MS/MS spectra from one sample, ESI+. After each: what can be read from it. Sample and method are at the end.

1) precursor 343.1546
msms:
- [105.034, 100, "C7H5O+"]
- [106.036, 9]
- [149.061, 12, "C9H9O2+"]
- [153.993, 10]
- [163.076, 81, "C10H11O2+"]
- [164.994, 6]
- [265.001, 5]
- [269.896, 8]
- [293.029, 15]
- [341.268, 6]
Annotation: [M+H]+ of C20H22O5; best candidate, uncertain: Di(propylene glycol) dibenzoate, CC(COCC(C)OC(=O)c1ccccc1)OC(=O)c1ccccc1. Confidence 0.58. Elutes at 11.2 min.
Candidates for C20H22O5 [M+H]+, with the chance of each: Di(propylene glycol) dibenzoate, CC(COCC(C)OC(=O)c1ccccc1)OC(=O)c1ccccc1: 58%; 2-(2-benzoyloxypropoxy)propyl benzoate, CC(COC(=O)c1ccccc1)OCC(C)OC(=O)c1ccccc1: 11%; 3-(3-benzoyloxypropoxy)propyl benzoate, O=C(OCCCOCCCOC(=O)c1ccccc1)c1ccccc1: 10%; 2-(1-benzoyloxypropan-2-yloxy)propyl benzoate, CC(COC(=O)c1ccccc1)OC(C)COC(=O)c1ccccc1: 9%; none of these: 12%

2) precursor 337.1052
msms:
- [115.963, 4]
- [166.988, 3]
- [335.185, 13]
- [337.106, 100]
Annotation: Best ion formula, uncertain: C27H13+. Possibly formed in the source. Elutes at 11.8 min.

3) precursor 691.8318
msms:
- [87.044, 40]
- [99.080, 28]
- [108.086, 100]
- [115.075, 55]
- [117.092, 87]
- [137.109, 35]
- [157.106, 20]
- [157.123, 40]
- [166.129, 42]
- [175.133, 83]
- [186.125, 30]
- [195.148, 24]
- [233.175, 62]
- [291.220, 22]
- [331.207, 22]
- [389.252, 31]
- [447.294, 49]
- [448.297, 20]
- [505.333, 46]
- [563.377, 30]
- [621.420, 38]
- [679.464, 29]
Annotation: Low-mass fragments fit 137.109 C8H13N2+, 87.044 C4H7O2+. Elutes at 12.0 min.

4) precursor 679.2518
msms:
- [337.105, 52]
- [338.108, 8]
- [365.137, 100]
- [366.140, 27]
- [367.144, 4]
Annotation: Formula candidates: C40H39O10+ (score 0.25, explains 91%). Elutes at 12.1 min.

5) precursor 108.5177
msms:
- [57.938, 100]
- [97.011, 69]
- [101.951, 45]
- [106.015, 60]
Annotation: Likely inorganic or metal-containing ion. This scan alone may not settle the call. Confidence 0.78. Elutes at 12.2 min.

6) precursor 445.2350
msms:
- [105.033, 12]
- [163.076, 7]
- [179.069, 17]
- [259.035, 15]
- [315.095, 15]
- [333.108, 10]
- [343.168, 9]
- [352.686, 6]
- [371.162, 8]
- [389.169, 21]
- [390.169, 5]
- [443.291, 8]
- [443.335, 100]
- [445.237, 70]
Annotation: Best ion formula, uncertain: C20H39NaO7P+. Elutes at 11.7 min.

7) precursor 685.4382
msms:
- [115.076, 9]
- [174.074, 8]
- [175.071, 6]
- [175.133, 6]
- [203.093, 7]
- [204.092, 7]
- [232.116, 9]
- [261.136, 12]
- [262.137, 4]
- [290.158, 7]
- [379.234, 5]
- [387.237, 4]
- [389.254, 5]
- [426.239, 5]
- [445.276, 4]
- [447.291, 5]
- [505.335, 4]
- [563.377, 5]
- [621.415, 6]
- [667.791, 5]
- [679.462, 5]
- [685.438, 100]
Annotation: Best ion formula, uncertain: C42H63NaO4P+. Another ion of the same compound would help confirm this. Elutes at 11.4 min.

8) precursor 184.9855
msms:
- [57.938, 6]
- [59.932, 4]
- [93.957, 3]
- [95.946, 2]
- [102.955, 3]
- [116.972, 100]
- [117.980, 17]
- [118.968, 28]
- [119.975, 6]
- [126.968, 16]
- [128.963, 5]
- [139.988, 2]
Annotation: Likely inorganic or metal-containing ion. Confidence 0.80. Elutes at 11.4 min.

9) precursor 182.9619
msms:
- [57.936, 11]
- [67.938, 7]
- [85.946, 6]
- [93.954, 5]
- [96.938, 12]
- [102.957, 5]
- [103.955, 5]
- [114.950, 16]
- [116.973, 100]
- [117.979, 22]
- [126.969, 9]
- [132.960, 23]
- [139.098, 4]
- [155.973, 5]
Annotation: Likely inorganic or metal-containing ion. Confidence 0.80. Elutes at 12.2 min.

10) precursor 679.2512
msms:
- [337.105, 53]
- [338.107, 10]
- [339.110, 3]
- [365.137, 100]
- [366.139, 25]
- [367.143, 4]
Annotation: Formula candidates: C40H39O10+ (score 0.12, explains 90%). Elutes at 11.1 min.

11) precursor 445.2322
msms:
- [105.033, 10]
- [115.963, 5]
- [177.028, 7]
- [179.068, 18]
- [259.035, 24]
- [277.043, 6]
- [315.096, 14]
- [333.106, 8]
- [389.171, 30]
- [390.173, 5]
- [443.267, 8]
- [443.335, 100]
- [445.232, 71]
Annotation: Best ion formula, uncertain: C20H39NaO7P+. Elutes at 11.1 min.

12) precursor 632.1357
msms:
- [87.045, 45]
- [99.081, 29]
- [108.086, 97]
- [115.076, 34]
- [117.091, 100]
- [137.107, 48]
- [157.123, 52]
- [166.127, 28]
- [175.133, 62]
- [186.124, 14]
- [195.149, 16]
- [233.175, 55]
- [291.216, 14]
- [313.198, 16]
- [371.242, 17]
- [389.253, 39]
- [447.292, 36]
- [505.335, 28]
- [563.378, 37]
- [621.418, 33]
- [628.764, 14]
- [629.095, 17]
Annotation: Low-mass fragments fit 87.045 C4H7O2+. Elutes at 11.0 min.

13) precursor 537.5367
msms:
- [281.295, 19, "C18H37N2+"]
- [282.280, 100, "C18H36NO+"]
- [283.284, 18]
- [299.306, 23, "C18H39N2O+"]
- [300.311, 4]
- [318.794, 4]
- [336.804, 8]
- [354.811, 3]
- [363.792, 4]
- [381.802, 10]
- [408.787, 3]
- [426.799, 11]
- [444.809, 2]
- [471.797, 2]
- [489.807, 4]
- [537.537, 4, "C34H69N2O2+ (precursor)"]
Annotation: Tentatively N-[2-(hexadecanoylamino)ethyl]hexadecanamide, CCCCCCCCCCCCCCCC(=O)NCCNC(=O)CCCCCCCCCCCCCCC or a related isomer (C34H68N2O2, [M+H]+). Confidence 0.66. Elutes at 11.3 min.
Candidates for C34H68N2O2 [M+H]+, with the chance of each: N-[2-(hexadecanoylamino)ethyl]hexadecanamide, CCCCCCCCCCCCCCCC(=O)NCCNC(=O)CCCCCCCCCCCCCCC: 66%; none of these: 34%

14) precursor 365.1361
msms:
- [90.978, 23, "C3NaO2+"]
- [105.032, 6]
- [158.965, 18]
- [226.952, 14]
- [243.100, 9]
- [365.137, 100, "C20H22NaO5+ (precursor)"]
Annotation: Best ion formula, uncertain: C20H22NaO5+. This scan alone may not settle the call. Confidence 0.86. Elutes at 12.2 min.
Candidates for C20H22O5 [M+Na]+, with the chance of each: Di(propylene glycol) dibenzoate, CC(COCC(C)OC(=O)c1ccccc1)OC(=O)c1ccccc1: 19%; none of these: 81%

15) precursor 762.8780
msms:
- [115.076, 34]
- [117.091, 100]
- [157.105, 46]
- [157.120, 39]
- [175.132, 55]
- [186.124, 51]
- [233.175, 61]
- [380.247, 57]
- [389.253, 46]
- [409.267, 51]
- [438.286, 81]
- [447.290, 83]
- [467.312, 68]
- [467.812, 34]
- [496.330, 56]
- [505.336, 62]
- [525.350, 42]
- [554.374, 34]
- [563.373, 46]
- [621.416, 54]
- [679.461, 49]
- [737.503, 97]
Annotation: Unknown. Elutes at 10.9 min.

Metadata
Sample origin: Homo sapiens
Instrument: maXis
Preparation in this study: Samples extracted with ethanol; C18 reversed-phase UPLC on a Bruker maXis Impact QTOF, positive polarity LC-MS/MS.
Method: C18 RP-UPLC maXis Impact positive mode
Clinical group: healthy late preterm infant
Material: oral cavity swab
MassIVE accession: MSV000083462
